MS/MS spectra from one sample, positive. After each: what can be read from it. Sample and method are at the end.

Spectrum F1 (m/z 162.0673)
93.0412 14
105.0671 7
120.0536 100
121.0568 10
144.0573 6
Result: C8H8N3O+; most likely C8H7N3O as [M+H]+. No structure assigned. This scan alone may not settle the call. Retention time: 4.2 min.
Chance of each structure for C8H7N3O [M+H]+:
12% 4-Acetylimidazo[4,5-c]pyridine, CC(=O)c1nccc2nc[nH]c12
5% 1-(7H-pyrrolo[2,3-d]pyrimidin-2-yl)ethanone, CC(=O)c1ncc2cc[nH]c2n1
83% not listed
Peaks:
120.0536: C6H6N3+ (C2H2O lost)

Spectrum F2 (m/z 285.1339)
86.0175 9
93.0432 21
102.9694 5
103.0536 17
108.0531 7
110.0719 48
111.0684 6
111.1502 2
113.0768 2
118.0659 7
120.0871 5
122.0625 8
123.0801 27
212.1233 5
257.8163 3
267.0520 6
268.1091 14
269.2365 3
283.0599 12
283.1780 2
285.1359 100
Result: Best ion formula, uncertain: C15H17N4O2+. Likely class: Carboxylic acids and derivatives. This scan alone may not settle the call. Retention time: 4.4 min.
Chance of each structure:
24% Phe-his, NC(Cc1ccccc1)C(=O)NC(Cc1cnc[nH]1)C(=O)O as [M+H-H2O]+
23% CYCLO(-HIS-PHE), O=C1NC(Cc2cnc[nH]2)C(=O)NC1Cc1ccccc1 as [M+H]+
53% not listed
Peaks:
285.1359: C15H17N4O2+ (precursor)
268.1091: C15H14N3O2+ (NH3 lost)
123.0801: C8H11O+
118.0659: C8H8N+
110.0719: C5H8N3+
103.0536: C8H7+
93.0432: C5H5N2+

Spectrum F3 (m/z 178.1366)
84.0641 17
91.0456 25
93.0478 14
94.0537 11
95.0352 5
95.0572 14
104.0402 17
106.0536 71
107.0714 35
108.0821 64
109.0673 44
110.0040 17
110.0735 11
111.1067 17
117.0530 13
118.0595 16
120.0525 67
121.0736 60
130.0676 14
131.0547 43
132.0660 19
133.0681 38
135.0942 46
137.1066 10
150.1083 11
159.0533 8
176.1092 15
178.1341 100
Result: Fragments with one fitting formula: 108.0821 C7H10N+. Retention time: 4.4 min.

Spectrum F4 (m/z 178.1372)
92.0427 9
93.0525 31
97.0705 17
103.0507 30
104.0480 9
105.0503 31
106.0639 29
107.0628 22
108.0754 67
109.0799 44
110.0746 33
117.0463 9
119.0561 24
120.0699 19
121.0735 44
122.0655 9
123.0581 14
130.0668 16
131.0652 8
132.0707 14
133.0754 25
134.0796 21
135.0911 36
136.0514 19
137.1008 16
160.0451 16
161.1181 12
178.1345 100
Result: Precursor loses C5H8 to 110.0746. Retention time: 4.5 min.

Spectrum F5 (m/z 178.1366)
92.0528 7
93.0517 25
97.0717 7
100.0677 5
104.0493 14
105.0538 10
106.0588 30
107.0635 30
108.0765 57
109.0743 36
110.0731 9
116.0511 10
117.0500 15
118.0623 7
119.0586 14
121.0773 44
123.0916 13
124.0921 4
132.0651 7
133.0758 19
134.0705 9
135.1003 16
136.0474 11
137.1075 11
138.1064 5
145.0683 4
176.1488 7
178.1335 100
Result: Precursor loses C5H8 to 110.0731. Retention time: 4.6 min.

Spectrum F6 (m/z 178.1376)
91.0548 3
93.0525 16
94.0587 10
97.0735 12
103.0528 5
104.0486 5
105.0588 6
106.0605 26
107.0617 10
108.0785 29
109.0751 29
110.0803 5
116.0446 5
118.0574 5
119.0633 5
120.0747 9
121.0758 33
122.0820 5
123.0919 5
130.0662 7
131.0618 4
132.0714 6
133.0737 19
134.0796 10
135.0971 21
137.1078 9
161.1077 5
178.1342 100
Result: Precursor loses C3H9N to 119.0633. Retention time: 4.7 min.

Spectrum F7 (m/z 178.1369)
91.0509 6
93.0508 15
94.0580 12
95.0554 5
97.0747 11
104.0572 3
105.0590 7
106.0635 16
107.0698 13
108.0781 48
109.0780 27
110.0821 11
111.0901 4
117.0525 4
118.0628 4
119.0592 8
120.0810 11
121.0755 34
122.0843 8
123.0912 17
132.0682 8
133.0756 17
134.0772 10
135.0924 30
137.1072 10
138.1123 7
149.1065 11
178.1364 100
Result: No annotation. Retention time: 4.8 min.

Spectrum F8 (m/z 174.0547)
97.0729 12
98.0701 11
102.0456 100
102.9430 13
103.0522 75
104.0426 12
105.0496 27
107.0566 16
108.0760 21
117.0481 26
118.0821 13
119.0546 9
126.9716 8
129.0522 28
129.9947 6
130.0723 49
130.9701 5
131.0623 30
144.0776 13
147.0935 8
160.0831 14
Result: Ion formula C10H8NO2+; adduct and structure open. Much of the strong signal is not assigned to this ion. Retention time: 4.8 min.

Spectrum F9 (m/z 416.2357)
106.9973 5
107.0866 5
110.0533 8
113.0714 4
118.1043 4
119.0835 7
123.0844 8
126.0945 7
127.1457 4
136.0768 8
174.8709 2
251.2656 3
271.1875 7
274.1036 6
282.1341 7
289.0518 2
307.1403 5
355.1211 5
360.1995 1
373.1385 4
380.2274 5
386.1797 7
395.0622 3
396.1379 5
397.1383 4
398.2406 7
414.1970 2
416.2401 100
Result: Fragments with one fitting formula: 127.1457 C9H19+, 113.0714 C5H9N2O+, 107.0866 C8H11+. Retention time: 5.0 min.

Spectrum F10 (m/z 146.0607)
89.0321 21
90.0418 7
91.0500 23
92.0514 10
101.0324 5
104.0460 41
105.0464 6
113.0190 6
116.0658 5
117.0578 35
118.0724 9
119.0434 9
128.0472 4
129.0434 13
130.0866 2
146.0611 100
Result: Ion formula C9H8NO+; adduct and structure open. Retention time: 5.1 min.

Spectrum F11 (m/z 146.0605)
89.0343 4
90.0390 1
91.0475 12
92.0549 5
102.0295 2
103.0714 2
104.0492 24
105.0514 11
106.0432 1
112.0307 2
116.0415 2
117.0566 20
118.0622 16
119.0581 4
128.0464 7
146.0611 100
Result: Ion formula C9H8NO+; adduct and structure open. This scan alone may not settle the call. Retention time: 5.2 min.

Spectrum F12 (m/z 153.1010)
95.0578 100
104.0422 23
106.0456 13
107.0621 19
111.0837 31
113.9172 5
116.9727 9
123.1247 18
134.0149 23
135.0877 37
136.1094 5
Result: Best ion formula, uncertain: C8H13N2O+. This scan alone may not settle the call. Much of the strong signal is not assigned to this ion. Retention time: 5.2 min.

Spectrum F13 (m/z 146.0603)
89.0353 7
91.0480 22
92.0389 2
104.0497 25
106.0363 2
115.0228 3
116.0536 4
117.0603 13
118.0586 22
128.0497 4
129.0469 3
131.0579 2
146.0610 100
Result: Ion formula C9H8NO+; adduct and structure open. Retention time: 5.2 min.

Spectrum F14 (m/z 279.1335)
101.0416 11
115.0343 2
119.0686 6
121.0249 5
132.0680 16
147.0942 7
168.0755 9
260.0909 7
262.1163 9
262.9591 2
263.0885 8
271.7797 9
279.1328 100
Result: [M+H]+ of C14H18N2O4, probably alpha-ribazole, Cc1cc2ncn(C3OC(CO)C(O)C3O)c2cc1C. Retention time: 5.3 min.

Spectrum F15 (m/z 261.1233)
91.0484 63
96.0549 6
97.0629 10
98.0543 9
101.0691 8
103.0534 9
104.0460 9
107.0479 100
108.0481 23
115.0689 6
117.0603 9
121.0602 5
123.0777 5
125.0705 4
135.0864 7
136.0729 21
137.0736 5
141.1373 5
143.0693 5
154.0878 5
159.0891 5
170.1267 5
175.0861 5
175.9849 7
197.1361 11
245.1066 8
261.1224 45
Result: Tentatively cyclo(tyrosyl-prolyl), O=C1NC(Cc2ccc(O)cc2)C(=O)N2CCCC12 or a related isomer (C14H16N2O3, [M+H]+). Retention time: 5.4 min.
Chance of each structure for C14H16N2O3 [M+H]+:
70% cyclo(tyrosyl-prolyl), O=C1NC(Cc2ccc(O)cc2)C(=O)N2CCCC12
4% O=C1NC2CCCN(C2=O)C1Cc1ccc(O)cc1
26% not listed
Peaks:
261.1224: C14H17N2O3+ (precursor)
175.0861: C10H11N2O+ (C4H6O2 lost)
143.0693: C7H11O3+
125.0705: C6H9N2O+
123.0777: C3H11N2O3+
121.0602: C3H9N2O3+
107.0479: C7H7O+
103.0534: C8H7+
101.0691: C4H9N2O+
97.0629: C6H9O+
91.0484: C2H7N2O2+

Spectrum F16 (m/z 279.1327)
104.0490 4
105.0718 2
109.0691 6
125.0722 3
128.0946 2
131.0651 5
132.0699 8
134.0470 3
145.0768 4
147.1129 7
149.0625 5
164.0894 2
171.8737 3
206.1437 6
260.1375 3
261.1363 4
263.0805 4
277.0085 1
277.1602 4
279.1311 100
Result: Best ion formula, uncertain: C14H19N2O4+. This scan alone may not settle the call. Retention time: 5.4 min.

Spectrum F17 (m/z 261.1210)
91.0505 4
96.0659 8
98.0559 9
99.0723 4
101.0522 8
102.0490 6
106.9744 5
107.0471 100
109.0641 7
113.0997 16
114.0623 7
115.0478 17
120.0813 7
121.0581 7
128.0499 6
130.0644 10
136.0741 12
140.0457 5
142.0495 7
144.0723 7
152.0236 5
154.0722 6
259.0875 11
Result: C14H17N2O3+; most likely C14H16N2O3 as [M+H]+. No structure assigned. This scan alone may not settle the call. Retention time: 5.5 min.
Chance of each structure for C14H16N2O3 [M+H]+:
24% cyclo(tyrosyl-prolyl), O=C1NC(Cc2ccc(O)cc2)C(=O)N2CCCC12
76% not listed
Peaks:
142.0495: C6H8NO3+
136.0741: C8H10NO+
130.0644: C9H8N+
128.0499: C9H6N+
120.0813: C8H10N+
115.0478: C4H7N2O2+
109.0641: C7H9O+
107.0471: C7H7O+
91.0505: C2H7N2O2+

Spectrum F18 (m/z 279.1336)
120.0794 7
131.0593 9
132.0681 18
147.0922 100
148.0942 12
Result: [M+H]+ of C14H18N2O4, probably alpha-ribazole, Cc1cc2ncn(C3OC(CO)C(O)C3O)c2cc1C. Retention time: 5.5 min.
Chance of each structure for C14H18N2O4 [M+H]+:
81% alpha-ribazole, Cc1cc2ncn(C3OC(CO)C(O)C3O)c2cc1C
19% not listed
Peaks:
147.0922: C9H11N2+ (*n1cnc2cc(C)c(C)cc21)
131.0593: C8H7N2+
120.0794: C8H10N+

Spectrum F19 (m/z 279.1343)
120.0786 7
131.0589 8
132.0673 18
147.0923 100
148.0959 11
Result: [M+H]+ of C14H18N2O4, probably alpha-ribazole, Cc1cc2ncn(C3OC(CO)C(O)C3O)c2cc1C. Likely class: Nucleoside and nucleotide analogues. Retention time: 5.6 min.
Chance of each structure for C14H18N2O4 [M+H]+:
81% alpha-ribazole, Cc1cc2ncn(C3OC(CO)C(O)C3O)c2cc1C
19% not listed
Peaks:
147.0923: C9H11N2+ (*n1cnc2cc(C)c(C)cc21)
131.0589: C8H7N2+
120.0786: C8H10N+

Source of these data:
Source: Bacteria (unidentified marine isolate)
Mass spectrometer: micrOTOF-Q II
Sample metadata: insecticidal activity class: C; method: C18 reverse phase, ESI positive, micrOTOF-Q II; extract: ethyl acetate; medium: A1 liquid medium; material: bacterial culture extract
Study: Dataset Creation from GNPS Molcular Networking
